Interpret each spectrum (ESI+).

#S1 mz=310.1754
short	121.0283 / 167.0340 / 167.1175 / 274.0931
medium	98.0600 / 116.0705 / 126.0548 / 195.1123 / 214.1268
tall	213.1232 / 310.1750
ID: [M+H]+ of C15H23N3O4; probably Pro-Pro-Pro, O=C(O)C1CCCN1C(=O)C1CCCN1C(=O)C1CCCN1 or a near isomer. (p = 0.76). Retention time: 369 s.
Structure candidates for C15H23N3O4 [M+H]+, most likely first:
Pro-Pro-Pro, O=C(O)C1CCCN1C(=O)C1CCCN1C(=O)C1CCCN1 76%
other 24%
Assigned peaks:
98.0600 C5H8NO+
116.0705 C5H10NO2+ (loss of C10H14N2O2)
126.0548 C6H8NO2+ (loss of C9H16N2O2)
195.1123 C10H15N2O2+ (loss of C5H9NO2)
213.1232 C10H17N2O3+ (loss of C5H7NO)
310.1750 precursor

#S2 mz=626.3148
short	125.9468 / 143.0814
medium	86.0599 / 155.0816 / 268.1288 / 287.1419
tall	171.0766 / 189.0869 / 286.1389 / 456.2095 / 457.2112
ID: Tentative composition C27H44N7O10+. (p = 0.66). Retention time: 371 s.
Assigned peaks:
86.0599 C4H8NO+
143.0814 C6H11N2O2+
155.0816 C7H11N2O2+
171.0766 C7H11N2O3+
189.0869 C7H13N2O4+
268.1288 C12H18N3O4+
286.1389 C12H20N3O5+
456.2095 C19H30N5O8+ (loss of C8H14N2O2)

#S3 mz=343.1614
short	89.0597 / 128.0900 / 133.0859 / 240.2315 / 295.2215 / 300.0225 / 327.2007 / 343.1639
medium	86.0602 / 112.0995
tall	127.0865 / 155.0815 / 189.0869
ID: C14H23N4O6+; most likely C14H22N4O6 as [M+H]+. No structure assigned. (p = 0.84). Retention time: 373 s.
Structure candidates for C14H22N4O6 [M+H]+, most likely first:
NCC(=O)N1CCCC1C(=O)N1CC(O)CC1C(=O)NCC(=O)O (in silico) 16%
NCC(=O)N1CCCC1C(=O)N1CCC(O)C1C(=O)NCC(=O)O (in silico) 4%
other 80%
Assigned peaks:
86.0602 C4H8NO+
127.0865 C6H11N2O+
155.0815 C7H11N2O2+ (loss of C7H12N2O4)
189.0869 C7H13N2O4+ (loss of C7H10N2O2)
343.1639 precursor

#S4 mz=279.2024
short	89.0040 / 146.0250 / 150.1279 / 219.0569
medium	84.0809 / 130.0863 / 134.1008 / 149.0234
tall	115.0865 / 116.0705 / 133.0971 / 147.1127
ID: Ranked ion formulas (unconfirmed): C11H27N4O4+ (score 0.69, explains 84%). The first would be C11H26N4O4 as [M+H]+. If C11H27N4O4+: fragments: 149.0234 C8H5O3+, 147.1127 C6H15N2O2+, 133.0971 C5H13N2O2+, 130.0863 C6H12NO2+, 116.0705 C5H10NO2+, 115.0865 C5H11N2O+, 84.0809 C5H10N+. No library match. Retention time: 381 s.

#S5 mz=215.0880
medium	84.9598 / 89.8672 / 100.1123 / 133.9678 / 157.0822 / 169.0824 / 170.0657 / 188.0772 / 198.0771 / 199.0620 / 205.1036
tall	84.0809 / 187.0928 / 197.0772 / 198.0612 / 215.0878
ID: Neutral losses: NH3 to 198.0612, H2O to 197.0772, CO to 187.0928, CH3NO to 170.0657. No confident formula. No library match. Retention time: 382 s.

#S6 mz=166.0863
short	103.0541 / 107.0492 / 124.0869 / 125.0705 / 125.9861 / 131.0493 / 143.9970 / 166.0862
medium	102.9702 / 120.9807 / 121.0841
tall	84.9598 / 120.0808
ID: Ion formula C9H12NO2+; adduct and structure open. This scan alone may not settle the call. Much of the strong signal is not assigned to this ion. Retention time: 383 s.

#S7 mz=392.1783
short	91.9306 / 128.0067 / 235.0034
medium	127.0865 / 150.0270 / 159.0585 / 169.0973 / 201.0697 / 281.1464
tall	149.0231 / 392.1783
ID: Fragments with one fitting formula: 169.0973 C8H13N2O2+, 127.0865 C6H11N2O+. No confident formula. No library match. Retention time: 388 s.

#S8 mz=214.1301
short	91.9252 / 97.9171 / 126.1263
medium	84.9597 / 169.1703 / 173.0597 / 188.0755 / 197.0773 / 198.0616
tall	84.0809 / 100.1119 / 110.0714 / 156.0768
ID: Tentative composition C8H16N5O2+. This ion alone may not settle the call. (p = 0.87). Retention time: 388 s.
Assigned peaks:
84.0809 C5H10N+ (loss of C3H6N4O2)
100.1119 C6H14N+ (loss of C2H2N4O2)
110.0714 C5H8N3+ (loss of C3H8N2O2)
156.0768 C6H10N3O2+ (loss of C2H6N2)

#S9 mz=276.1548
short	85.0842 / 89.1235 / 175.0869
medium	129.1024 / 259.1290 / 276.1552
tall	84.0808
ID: Tentatively lysylglutamic acid, NCCCCC(N)C(=O)NC(CCC(=O)O)C(=O)O or a related isomer (C11H21N3O5, [M+H]+). (p = 0.52). Retention time: 390 s.
Structure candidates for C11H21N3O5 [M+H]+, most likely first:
lysylglutamic acid, NCCCCC(N)C(=O)NC(CCC(=O)O)C(=O)O 52%
gamma-Glutamyllysine, NCCCCC(NC(=O)CCC(N)C(=O)O)C(=O)O 3%
other 45%
Assigned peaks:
84.0808 C5H10N+ (loss of C6H12N2O5)
129.1024 C6H13N2O+ (loss of C5H9NO4)
259.1290 C11H19N2O5+ (loss of NH3)
276.1552 precursor

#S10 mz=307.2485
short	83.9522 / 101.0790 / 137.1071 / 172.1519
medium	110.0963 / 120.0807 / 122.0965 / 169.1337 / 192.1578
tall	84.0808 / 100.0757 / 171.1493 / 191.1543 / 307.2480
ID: Fragments with one fitting formula: 171.1493 C9H19N2O+, 169.1337 C9H17N2O+, 122.0965 C8H12N+, 120.0807 C8H10N+, 110.0963 C7H12N+, 100.0757 C5H10NO+, 84.0808 C5H10N+. Commonly read as 84.0808 (lysine or pipecolate immonium), though other structures fit. Ranked ion formulas (unconfirmed): C17H31N4O+ (score 0.30, explains 83%). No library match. Retention time: 392 s.

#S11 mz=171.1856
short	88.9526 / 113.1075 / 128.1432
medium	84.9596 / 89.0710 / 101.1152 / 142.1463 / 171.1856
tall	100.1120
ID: C10H23N2+; most likely C10H22N2 as [M+H]+. No structure assigned. (p = 0.75). Retention time: 393 s.
Assigned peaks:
100.1120 C6H14N+ (loss of C4H9N)
128.1432 C8H18N+ (loss of C2H5N)
171.1856 precursor

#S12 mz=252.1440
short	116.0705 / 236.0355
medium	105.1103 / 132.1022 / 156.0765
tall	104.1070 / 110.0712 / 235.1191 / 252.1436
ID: C10H22NO6+; most likely C10H22NO6 as [M]+. No structure assigned. This scan alone may not settle the call. (p = 0.74). Retention time: 396 s.
Structure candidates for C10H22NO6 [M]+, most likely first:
C[N+](C)(C)CCOC(=O)C(O)C(O)C(O)CO (in silico) 14%
other 86%
Assigned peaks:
104.1070 C5H14NO+ (loss of C5H8O5)
116.0705 C5H10NO2+ (loss of C5H12O4)
132.1022 C6H14NO2+ (loss of C4H8O4)
252.1436 precursor

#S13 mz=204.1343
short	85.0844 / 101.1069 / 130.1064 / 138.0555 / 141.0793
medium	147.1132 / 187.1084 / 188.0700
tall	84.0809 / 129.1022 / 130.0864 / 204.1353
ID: Tentatively GK dipeptide, NCCCCC(NC(=O)CN)C(=O)O or a related isomer (C8H17N3O3, [M+H]+). (p = 0.51). Retention time: 401 s.
Structure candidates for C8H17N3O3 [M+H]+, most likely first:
GK dipeptide, NCCCCC(NC(=O)CN)C(=O)O 51%
lysylglycine, NCCCCC(N)C(=O)NCC(=O)O 10%
other 39%
Assigned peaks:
84.0809 C5H10N+ (loss of C3H8N2O3)
129.1022 C6H13N2O+ (loss of C2H5NO2)
130.0864 C6H12NO2+ (loss of C2H6N2O)
147.1132 C6H15N2O2+ (loss of C2H3NO)
187.1084 C8H15N2O3+ (loss of NH3)
204.1353 precursor

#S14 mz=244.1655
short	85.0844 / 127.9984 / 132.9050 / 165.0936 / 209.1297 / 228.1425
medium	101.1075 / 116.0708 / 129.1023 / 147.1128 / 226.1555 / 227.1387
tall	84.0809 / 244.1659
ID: Tentatively Lysylproline, NCCCCC(N)C(=O)N1CCCC1C(=O)O or a related isomer (C11H21N3O3, [M+H]+). (p = 0.65). Retention time: 404 s.
Structure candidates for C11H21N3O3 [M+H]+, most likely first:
Lysylproline, NCCCCC(N)C(=O)N1CCCC1C(=O)O 65%
other 35%
Assigned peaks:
84.0809 C5H10N+ (loss of C6H12N2O3)
101.1075 C5H13N2+ (loss of C6H9NO3)
116.0708 C5H10NO2+ (loss of C6H12N2O)
129.1023 C6H13N2O+ (loss of C5H9NO2)
147.1128 C6H15N2O2+ (loss of C5H7NO)
226.1555 C11H20N3O2+ (loss of H2O)
227.1387 C11H19N2O3+ (loss of NH3)
244.1659 precursor

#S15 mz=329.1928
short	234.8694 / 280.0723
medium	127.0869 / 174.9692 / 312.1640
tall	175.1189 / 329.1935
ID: Tentative composition C13H25N6O4+. (p = 0.71). Retention time: 406 s.
Structure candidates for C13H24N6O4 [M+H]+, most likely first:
H-Gly-Pro-Arg-OH, NCC(=O)N1CCCC1C(=O)NC(CCCN=C(N)N)C(=O)O 39%
prolylglycylarginine, NC(N)=NCCCC(NC(=O)CNC(=O)C1CCCN1)C(=O)O 8%
CC=C(N)C(=O)NC(C)C(=O)NC(CCCNC(=N)N)C(=O)O (in silico) 3%
other 50%
Assigned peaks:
127.0869 C6H11N2O+
175.1189 C6H15N4O2+ (loss of C7H10N2O2)
329.1935 precursor

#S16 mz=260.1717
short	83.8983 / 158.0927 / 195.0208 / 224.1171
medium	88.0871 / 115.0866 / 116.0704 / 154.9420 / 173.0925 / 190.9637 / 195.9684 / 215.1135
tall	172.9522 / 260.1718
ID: Neutral losses: C2H7N to 215.1135. Fragments with one fitting formula: 173.0925 C7H13N2O3+, 158.0927 C6H12N3O2+, 115.0866 C5H11N2O+, 88.0871 C3H10N3+. No confident formula. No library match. Retention time: 411 s.

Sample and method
Species: Homo sapiens
Acquired on: Q Exactive
Treatment: tobramycin
Material: sputum
Extract: methanol, then water/methanol 4:1
Clinical group: cystic fibrosis
Method: HILIC positive DDA Q Exactive
Aspergillus reads: absent
Data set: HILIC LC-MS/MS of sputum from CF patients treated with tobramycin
